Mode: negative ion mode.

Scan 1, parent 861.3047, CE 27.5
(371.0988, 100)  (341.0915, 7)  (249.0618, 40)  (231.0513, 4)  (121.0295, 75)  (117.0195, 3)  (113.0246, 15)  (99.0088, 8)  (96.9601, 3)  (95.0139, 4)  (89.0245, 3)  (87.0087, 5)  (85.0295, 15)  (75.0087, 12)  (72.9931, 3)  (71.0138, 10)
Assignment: Low-mass fragments fit 113.0246 C5H5O3-, 99.0088 C4H3O3-, 85.0295 C4H5O2-, 75.0087 C2H3O3-, 71.0138 C3H3O2-.

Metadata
Organism listed for the study: Crataegus pinnatifida
Acquired on: Q Exactive
Dataset: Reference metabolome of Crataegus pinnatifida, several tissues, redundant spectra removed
